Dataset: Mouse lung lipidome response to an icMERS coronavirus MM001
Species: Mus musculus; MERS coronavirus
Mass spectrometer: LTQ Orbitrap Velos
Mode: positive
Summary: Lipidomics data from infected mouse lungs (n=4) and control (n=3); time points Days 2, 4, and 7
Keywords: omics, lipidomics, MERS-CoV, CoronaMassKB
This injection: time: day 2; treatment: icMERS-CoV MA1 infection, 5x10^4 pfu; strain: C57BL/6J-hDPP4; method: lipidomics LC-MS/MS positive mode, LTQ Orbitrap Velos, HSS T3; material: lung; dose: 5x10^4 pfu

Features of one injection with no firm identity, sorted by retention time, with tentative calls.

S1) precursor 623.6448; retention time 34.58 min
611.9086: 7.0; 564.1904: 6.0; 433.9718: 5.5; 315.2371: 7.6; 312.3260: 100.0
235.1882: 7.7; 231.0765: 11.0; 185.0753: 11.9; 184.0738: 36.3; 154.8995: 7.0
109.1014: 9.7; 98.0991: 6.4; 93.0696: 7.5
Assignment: Possibly a dimer of the ion at 312.3260. Fragments with one fitting formula: 109.1014 C8H13+, 93.0696 C7H9+.

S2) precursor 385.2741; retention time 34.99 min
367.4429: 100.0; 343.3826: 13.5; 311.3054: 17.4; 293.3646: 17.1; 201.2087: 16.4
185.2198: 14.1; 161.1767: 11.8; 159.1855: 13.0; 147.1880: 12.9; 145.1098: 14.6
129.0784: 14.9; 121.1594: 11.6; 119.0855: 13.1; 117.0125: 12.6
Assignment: The ion is C25H37O3+. A better scan would help confirm this. Much of the strong signal is not assigned to this ion.

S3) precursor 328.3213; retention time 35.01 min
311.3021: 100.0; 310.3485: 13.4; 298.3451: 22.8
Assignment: Tentative composition C20H42NO2+. Much of the strong signal is not assigned to this ion.

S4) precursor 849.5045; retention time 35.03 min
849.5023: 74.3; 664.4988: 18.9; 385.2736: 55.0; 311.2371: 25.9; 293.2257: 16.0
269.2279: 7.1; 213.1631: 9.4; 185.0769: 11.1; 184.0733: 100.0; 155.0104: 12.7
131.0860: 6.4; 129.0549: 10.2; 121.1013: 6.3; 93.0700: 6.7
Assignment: Fragments with one fitting formula: 131.0860 C10H11+, 121.1013 C9H13+, 93.0700 C7H9+.

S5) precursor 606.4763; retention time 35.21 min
588.4659: 12.0 [C33H66NO5S+ (loss of H2O)]; 570.4547: 19.1 [C33H64NO4S+ (loss of 2 H2O)]; 366.2677: 5.0 [C18H40NO4S+]; 352.2520: 68.8 [C17H38NO4S+]; 348.2570: 7.1 [C18H38NO3S+]
334.2414: 100.0 [C17H36NO3S+]; 184.0733: 12.0; 124.0064: 20.9 [C2H6NO3S+]; 109.1013: 4.6 [C8H13+]
Assignment: Ion C33H68NO6S+, likely [M+H]+ of C33H67NO6S; structure open.
Possible structures for C33H67NO6S [M+H]+ (probability): 0.07 CC(C)CCCCCCCCCCCC(O)C(=O)NC(CS(=O)(=O)O)C(O)CCCCCCCCCCCC(C)C (in silico); 0.04 CCCCCCCCCCCCCCC(O)C(=O)NC(CS(=O)(=O)O)C(O)CCCCCCCCCCCCCC; 0.89 none of these

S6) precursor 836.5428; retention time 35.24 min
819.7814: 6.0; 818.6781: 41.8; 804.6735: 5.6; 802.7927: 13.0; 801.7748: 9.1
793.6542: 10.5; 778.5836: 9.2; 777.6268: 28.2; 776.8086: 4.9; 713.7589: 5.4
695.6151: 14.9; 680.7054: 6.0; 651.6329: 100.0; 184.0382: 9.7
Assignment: The ion is C46H79NO10P+. A better scan would help confirm this. Much of the strong signal is not assigned to this ion.

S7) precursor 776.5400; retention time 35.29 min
617.5134: 100.0 [C39H69O5+ (loss of C2H10NO5P)]; 536.4307: 8.4 [C32H58NO5+]; 519.4409: 9.1 [C33H59O4+]; 511.3997: 5.5 [C30H55O6+]; 351.2526: 9.4 [C21H35O4+]
341.3048: 9.8 [C21H41O3+]; 320.2591: 4.7 [C20H34NO2+]; 295.2275: 6.0 [C18H31O3+]; 277.2163: 36.3 [C18H29O2+]; 185.0768: 6.1
184.0733: 55.3 [C5H15NO4P+]; 179.1428: 7.0 [C12H19O+]; 161.1326: 4.4 [C12H17+]; 151.1116: 6.2 [C10H15O+]
Assignment: Tentative composition C41H79NO10P+.

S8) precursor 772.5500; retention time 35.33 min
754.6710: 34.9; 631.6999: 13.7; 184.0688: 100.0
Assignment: Tentative composition C42H79NO9P+. A better scan would help confirm this.

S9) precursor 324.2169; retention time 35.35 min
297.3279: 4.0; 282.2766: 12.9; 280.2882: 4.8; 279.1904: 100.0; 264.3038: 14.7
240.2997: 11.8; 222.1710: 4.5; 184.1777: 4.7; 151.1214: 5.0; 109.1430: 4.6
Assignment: Tentative composition C18H30NO4+. A better scan would help confirm this. Much of the strong signal is not assigned to this ion.

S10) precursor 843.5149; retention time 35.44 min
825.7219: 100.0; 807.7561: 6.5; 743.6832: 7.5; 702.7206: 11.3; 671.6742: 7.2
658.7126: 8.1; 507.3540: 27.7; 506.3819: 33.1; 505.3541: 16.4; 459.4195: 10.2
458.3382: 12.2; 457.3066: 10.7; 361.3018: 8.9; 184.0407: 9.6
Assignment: The ion is C48H76O10P+. This ion alone may not settle the call.

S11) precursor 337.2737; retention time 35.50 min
337.2738: 100.0 [C21H37O3+ (precursor)]; 161.1321: 7.9 [C12H17+ (loss of C9H20O3)]; 147.1167: 9.5 [C11H15+ (loss of C10H22O3)]; 135.1167: 9.7 [C10H15+]; 133.1011: 13.2 [C10H13+]
123.1168: 20.1 [C9H15+]; 121.1010: 14.4 [C9H13+]; 119.0855: 8.8 [C9H11+]; 111.1170: 8.4 [C8H15+]; 109.1012: 33.2 [C8H13+]
107.0855: 12.7 [C8H11+]; 97.1012: 16.9 [C7H13+]; 95.0856: 48.7 [C7H11+]; 93.0699: 12.1 [C7H9+]
Assignment: Tentatively the lipid MG 18:2 (C21H38O4, [M+H-H2O]+).

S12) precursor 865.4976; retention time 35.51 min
865.4861: 27.5; 505.2324: 100.0; 487.2205: 10.5 [C25H37NaO6P+]; 481.2327: 74.7; 463.2205: 8.2
425.2664: 7.3; 407.2559: 70.6; 385.2740: 61.0; 383.2562: 43.1; 361.2742: 37.8
203.1794: 6.1 [C15H23+]; 195.0028: 13.4 [C3H9NaO6P+]; 184.0733: 18.6; 120.9663: 45.9
Assignment: Tentative composition C48H75NaO10P+.

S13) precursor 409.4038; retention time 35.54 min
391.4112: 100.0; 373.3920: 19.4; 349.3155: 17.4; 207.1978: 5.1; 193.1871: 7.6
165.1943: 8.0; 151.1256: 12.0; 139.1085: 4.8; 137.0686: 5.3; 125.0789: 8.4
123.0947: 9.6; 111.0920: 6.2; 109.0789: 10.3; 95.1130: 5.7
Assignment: The ion is C27H53O2+. A better scan would help confirm this. Much of the strong signal is not assigned to this ion.

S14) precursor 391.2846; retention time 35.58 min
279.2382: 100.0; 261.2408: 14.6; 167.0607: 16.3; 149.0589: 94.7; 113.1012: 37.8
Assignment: Tentative composition C24H39O4+. Much of the strong signal is not assigned to this ion.

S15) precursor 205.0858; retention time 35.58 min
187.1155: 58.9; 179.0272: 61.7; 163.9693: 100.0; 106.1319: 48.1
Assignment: Tentative composition C12H13O3+.

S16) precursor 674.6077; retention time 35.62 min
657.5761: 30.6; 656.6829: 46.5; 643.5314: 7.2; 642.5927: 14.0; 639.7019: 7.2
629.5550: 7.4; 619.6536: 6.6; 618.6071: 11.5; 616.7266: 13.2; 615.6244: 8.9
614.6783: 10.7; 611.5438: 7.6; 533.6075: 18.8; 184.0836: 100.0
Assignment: Tentative composition C43H80NO4+. Much of the strong signal is not assigned to this ion.

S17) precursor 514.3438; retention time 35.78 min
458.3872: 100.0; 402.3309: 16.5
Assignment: Tentative composition C31H49NO3P+. This ion alone may not settle the call. Much of the strong signal is not assigned to this ion.

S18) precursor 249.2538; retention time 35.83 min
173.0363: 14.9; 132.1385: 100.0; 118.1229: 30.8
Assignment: Fragments with one fitting formula: 132.1385 C7H18NO+, 118.1229 C6H16NO+.

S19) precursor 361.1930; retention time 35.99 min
361.1931: 100.0 [C21H30O3P+ (precursor)]; 305.1305: 81.2 [C17H22O3P+ (loss of C4H8)]; 249.0676: 21.7 [C13H14O3P+ (loss of C8H16)]
Assignment: Tentative composition C21H30O3P+.
Possible structures for C21H29O3P [M+H]+ (probability): 0.19 CC(C)(C)c1ccc(OP(C)(=O)Oc2ccc(C(C)(C)C)cc2)cc1; 0.03 CC(C)(C)c1ccccc1OP(C)(=O)Oc1ccccc1C(C)(C)C (in silico); 0.78 none of these

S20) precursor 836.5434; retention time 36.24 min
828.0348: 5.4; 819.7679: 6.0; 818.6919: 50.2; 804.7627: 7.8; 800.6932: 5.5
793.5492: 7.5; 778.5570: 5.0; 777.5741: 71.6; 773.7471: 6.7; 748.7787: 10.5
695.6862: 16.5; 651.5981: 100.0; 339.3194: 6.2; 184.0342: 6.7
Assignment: The ion is C46H79NO10P+. A better scan would help confirm this.

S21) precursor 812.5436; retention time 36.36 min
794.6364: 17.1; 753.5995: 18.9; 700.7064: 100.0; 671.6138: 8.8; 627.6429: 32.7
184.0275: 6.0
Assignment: The ion is C44H79NO10P+. A better scan would help confirm this. Much of the strong signal is not assigned to this ion.

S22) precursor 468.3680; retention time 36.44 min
267.2690: 10.1 [C18H35O+]; 167.0703: 90.6 [C9H11O3+]; 149.0597: 100.0 [C9H9O2+]; 139.0756: 38.6 [C8H11O2+]; 137.1324: 10.0 [C10H17+]
125.0599: 71.2 [C7H9O2+]; 123.1170: 25.2 [C9H15+]; 111.1171: 14.1 [C8H15+]; 109.1013: 38.8 [C8H13+]; 107.0493: 24.8 [C7H7O+]
97.1013: 24.7 [C7H13+]; 97.0650: 13.1 [C6H9O+]; 97.0287: 11.0 [C5H5O2+]; 95.0857: 47.0 [C7H11+]
Assignment: Tentative composition C27H50NO5+.

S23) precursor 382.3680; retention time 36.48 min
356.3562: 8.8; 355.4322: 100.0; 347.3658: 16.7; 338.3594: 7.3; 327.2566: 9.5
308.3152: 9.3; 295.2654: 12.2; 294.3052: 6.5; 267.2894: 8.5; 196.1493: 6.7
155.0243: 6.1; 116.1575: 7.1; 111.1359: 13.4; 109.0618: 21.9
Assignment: The ion is C24H48NO2+. A better scan would help confirm this. Much of the strong signal is not assigned to this ion.

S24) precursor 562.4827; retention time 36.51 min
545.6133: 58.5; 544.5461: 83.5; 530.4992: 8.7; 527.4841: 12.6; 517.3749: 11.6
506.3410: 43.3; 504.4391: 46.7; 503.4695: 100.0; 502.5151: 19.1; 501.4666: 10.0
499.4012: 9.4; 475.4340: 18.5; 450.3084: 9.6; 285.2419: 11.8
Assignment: The ion is C35H64NO4+. This ion alone may not settle the call.

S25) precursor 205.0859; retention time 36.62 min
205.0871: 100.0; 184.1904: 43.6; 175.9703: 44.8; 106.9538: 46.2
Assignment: Tentative composition C12H13O3+. A better scan would help confirm this.

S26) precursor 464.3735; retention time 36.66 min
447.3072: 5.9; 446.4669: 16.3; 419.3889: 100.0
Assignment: Tentative composition C28H50NO4+. Much of the strong signal is not assigned to this ion.

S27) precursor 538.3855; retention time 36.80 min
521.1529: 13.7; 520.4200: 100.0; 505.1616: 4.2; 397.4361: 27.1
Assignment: Tentative composition C27H57NO7P+. Much of the strong signal is not assigned to this ion.

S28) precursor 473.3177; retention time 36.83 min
473.3184: 29.8 [C29H46O3P+ (precursor)]; 417.2558: 60.2 [C25H38O3P+ (loss of C4H8)]; 361.1931: 100.0 [C21H30O3P+ (loss of C8H16)]; 305.1302: 8.5 [C17H22O3P+ (loss of C12H24)]
Assignment: Ion C29H46O3P+, likely [M+H]+ of C29H45O3P; structure open.
Possible structures for C29H45O3P [M+H]+ (probability): 0.30 CC(C)(C)c1ccc(OP(C)(=O)Oc2ccc(C(C)(C)C)cc2C(C)(C)C)c(C(C)(C)C)c1; 0.11 bis(2,4-ditert-butylphenyl) methyl phosphite, COP(Oc1ccc(C(C)(C)C)cc1C(C)(C)C)Oc1ccc(C(C)(C)C)cc1C(C)(C)C; 0.04 Cc1cc(C(C)(C)C)c(OP(O)Oc2ccc(C(C)(C)C)cc2C(C)(C)C)c(C(C)(C)C)c1; 0.03 Cc1cc(C(C)(C)C)cc(C(C)(C)C)c1OP(O)Oc1ccc(C(C)(C)C)cc1C(C)(C)C; 0.52 none of these

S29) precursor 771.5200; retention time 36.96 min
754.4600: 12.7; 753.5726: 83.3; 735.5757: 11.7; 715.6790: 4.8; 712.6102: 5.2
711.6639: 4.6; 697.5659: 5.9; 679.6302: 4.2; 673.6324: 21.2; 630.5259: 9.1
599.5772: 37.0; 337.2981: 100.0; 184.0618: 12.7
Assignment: The ion is C42H76O10P+. A better scan would help confirm this. Much of the strong signal is not assigned to this ion.
